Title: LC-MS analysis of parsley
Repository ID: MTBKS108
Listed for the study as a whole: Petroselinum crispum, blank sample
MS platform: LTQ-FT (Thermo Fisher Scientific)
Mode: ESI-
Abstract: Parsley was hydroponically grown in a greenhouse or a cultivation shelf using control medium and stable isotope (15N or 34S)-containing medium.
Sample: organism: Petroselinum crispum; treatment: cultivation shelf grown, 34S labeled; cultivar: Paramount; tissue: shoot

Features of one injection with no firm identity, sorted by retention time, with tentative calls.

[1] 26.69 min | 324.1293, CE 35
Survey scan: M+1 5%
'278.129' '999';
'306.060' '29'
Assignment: Ion formula probably C12H22NO9-. Much of the strong signal is not assigned to this ion.

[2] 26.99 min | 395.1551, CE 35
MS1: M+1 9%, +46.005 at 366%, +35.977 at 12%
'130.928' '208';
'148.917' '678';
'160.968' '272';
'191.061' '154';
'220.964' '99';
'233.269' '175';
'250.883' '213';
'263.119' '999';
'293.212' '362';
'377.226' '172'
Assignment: Ion formula probably C16H27O11-. Much of the strong signal is not assigned to this ion.

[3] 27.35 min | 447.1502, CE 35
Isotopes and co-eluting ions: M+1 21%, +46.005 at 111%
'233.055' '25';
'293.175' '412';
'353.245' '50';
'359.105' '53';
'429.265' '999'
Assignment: Ion formula probably C19H27O12-. Much of the strong signal is not assigned to this ion.

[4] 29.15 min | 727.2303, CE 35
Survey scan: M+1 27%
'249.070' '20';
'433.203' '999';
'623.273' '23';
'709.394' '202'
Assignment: Ranked ion formulas (unconfirmed): C33H45O14P2-, score 0.22.

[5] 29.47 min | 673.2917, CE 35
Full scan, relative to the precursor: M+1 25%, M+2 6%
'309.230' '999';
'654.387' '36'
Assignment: Ranked ion formulas (unconfirmed): C41H41N2O7-, score 0.22.

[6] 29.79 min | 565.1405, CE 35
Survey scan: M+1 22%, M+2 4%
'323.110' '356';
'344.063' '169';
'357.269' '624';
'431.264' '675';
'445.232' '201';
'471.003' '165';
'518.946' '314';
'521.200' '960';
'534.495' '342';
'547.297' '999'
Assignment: Ion formula probably C22H29O17-. Much of the strong signal is not assigned to this ion.

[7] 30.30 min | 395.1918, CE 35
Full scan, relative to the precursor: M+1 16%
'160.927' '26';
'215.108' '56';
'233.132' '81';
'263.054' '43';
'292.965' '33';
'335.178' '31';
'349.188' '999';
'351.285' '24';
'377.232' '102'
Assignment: Ion formula probably C17H31O10-. Estimated probability 0.65.
Peaks:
  349.188 = C16H29O8-
  215.108 = C14H15O2-

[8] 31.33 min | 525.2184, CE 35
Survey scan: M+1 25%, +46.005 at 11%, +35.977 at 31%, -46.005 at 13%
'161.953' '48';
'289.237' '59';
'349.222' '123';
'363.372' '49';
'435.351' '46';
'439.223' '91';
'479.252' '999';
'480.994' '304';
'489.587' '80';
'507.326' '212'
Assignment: Ion formula probably C22H37O14-. Much of the strong signal is not assigned to this ion.

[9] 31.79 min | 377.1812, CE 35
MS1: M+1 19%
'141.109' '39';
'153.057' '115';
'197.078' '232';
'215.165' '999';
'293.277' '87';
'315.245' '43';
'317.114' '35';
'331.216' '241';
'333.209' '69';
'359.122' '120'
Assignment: Ion formula probably C17H29O9-. Estimated probability 0.50.
Peaks:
  215.165 = C12H23O3-

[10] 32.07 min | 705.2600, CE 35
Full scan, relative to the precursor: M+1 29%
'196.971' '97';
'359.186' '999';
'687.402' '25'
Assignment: Ranked ion formulas (unconfirmed): C25H46N4O17P-, score 0.62. If right, neutral C25H47N4O17P, [M-H]-.

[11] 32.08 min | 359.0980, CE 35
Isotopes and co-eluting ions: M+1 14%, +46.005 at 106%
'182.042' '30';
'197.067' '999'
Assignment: Ion formula probably C15H19O10-. Estimated probability 0.79.
Peaks:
  197.067 = C6H13O7-

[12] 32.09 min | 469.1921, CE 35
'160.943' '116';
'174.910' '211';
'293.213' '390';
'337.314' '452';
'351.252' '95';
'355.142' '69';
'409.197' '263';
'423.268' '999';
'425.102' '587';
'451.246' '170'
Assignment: Ion formula probably C19H33O13-. This scan alone may not settle the call. Much of the strong signal is not assigned to this ion. The spectrum may be mixed.

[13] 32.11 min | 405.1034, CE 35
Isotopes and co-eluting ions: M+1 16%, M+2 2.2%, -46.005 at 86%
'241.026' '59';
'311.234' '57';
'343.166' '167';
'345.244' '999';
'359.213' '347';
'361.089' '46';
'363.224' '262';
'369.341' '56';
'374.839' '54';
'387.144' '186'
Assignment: Ion formula probably C16H21O12-. Another ion of the same compound would help confirm this. Much of the strong signal is not assigned to this ion.

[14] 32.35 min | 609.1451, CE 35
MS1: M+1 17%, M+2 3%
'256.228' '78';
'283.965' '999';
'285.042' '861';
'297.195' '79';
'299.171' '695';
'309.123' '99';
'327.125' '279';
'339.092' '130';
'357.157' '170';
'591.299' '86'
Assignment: Ion formula probably C27H29O16-.

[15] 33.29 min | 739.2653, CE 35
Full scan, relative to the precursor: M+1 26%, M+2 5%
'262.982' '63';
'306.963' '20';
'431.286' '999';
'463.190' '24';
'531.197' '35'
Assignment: Ranked ion formulas (unconfirmed): C25H48N4O19P-, score 0.48.

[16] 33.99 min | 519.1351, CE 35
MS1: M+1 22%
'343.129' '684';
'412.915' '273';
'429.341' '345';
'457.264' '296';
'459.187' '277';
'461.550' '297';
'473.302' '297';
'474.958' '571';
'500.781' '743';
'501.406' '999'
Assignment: Ion formula probably C21H27O15-. Much of the strong signal is not assigned to this ion.

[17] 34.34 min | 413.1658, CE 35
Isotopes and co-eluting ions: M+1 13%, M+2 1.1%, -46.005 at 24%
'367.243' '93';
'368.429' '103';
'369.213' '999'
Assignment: Ion formula probably C16H29O12-. Another ion of the same compound would help confirm this. Much of the strong signal is not assigned to this ion.

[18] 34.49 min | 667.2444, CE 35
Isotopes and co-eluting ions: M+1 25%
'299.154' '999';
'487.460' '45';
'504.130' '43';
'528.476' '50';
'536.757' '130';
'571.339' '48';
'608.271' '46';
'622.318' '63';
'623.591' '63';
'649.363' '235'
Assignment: Ion formula probably C28H43O18-. Much of the strong signal is not assigned to this ion.

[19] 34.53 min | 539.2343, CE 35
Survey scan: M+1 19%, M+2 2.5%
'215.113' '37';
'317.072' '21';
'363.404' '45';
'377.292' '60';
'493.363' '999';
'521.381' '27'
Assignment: Ion formula probably C23H39O14-. Much of the strong signal is not assigned to this ion.

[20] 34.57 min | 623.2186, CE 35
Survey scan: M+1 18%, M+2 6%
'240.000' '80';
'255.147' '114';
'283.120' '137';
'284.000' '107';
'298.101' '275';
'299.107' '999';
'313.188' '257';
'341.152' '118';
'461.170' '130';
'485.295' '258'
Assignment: Ranked ion formulas (unconfirmed): C20H40N4O16P-, score 0.72. Assuming C20H40N4O16P-: fragment formulas: 461.170 C19H30N2O9P-, 284.000 C5H6N3O11-.

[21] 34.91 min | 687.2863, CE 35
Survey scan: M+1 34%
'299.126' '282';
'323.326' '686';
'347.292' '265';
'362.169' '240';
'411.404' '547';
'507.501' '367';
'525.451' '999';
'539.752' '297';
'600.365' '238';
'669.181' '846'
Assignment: Ion formula probably C32H47O16-. Much of the strong signal is not assigned to this ion.

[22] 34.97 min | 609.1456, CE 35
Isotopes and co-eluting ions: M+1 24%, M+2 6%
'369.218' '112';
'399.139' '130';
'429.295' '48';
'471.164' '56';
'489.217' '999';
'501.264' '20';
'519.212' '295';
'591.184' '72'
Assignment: Ion formula probably C27H29O16-. This scan alone may not settle the call. Much of the strong signal is not assigned to this ion.

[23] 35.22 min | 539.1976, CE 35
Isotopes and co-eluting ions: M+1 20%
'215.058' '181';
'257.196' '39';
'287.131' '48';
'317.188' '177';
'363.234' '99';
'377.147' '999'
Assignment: Ion formula probably C22H35O15-. Estimated probability 0.66.
Peaks:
  377.147 = C16H25O10-

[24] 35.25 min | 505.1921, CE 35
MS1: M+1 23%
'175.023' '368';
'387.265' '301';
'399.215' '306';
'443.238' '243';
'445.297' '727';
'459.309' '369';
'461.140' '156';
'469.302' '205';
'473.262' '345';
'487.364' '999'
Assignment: Ion formula probably C22H33O13-. Much of the strong signal is not assigned to this ion.

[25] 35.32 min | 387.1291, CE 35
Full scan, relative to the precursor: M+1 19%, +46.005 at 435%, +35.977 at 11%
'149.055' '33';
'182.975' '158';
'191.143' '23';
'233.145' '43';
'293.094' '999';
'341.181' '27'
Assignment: Ion formula probably C17H23O10-. Much of the strong signal is not assigned to this ion.

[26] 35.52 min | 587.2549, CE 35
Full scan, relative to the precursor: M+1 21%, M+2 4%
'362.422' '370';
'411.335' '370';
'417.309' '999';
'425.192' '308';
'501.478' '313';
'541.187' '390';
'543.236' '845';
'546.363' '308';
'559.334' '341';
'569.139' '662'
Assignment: Ion formula probably C24H43O16-. This scan alone may not settle the call. Much of the strong signal is not assigned to this ion.

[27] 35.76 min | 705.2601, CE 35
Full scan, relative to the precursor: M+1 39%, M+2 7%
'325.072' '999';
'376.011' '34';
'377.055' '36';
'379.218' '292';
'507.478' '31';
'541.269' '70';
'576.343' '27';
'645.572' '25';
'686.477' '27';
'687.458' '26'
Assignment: Ranked ion formulas (unconfirmed): C38H44BrF2N4O2-, score 0.84. If right, neutral C38H45BrF2N4O2, [M-H]-.

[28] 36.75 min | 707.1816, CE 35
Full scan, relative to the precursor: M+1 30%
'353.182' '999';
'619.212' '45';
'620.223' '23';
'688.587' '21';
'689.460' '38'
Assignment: Not annotated.

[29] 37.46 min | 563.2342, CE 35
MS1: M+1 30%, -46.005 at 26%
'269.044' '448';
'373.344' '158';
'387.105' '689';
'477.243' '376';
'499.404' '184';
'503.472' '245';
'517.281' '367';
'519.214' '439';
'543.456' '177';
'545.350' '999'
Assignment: Ion formula probably C25H39O14-. This scan alone may not settle the call. Much of the strong signal is not assigned to this ion.

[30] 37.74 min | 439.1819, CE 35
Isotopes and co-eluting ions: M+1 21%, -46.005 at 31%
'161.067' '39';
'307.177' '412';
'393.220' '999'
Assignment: Ion formula probably C18H31O12-. Much of the strong signal is not assigned to this ion.

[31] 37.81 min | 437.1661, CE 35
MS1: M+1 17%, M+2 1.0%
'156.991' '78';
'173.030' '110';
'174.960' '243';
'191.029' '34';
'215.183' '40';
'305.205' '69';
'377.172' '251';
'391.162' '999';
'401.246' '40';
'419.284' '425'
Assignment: Ion formula probably C18H29O12-. Estimated probability 0.72.
Peaks:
  391.162 = C17H27O10-
  173.030 = C3H9O8-

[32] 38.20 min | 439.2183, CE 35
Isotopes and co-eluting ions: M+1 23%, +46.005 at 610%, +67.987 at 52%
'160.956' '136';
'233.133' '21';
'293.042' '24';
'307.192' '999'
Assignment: Ranked ion formulas (unconfirmed): C19H35O11-, score 0.75. If right, neutral C19H36O11, [M-H]-.

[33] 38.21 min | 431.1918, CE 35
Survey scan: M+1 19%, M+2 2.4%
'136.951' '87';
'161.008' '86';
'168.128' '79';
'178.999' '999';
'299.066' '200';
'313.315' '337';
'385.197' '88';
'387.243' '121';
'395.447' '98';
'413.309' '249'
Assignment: Ion formula probably C20H31O10-. Estimated probability 0.54.

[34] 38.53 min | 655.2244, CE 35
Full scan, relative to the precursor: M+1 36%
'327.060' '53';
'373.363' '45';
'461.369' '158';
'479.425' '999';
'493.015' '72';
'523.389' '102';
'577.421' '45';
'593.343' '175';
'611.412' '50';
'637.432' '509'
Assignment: Ion formula probably C30H39O16-. Much of the strong signal is not assigned to this ion.
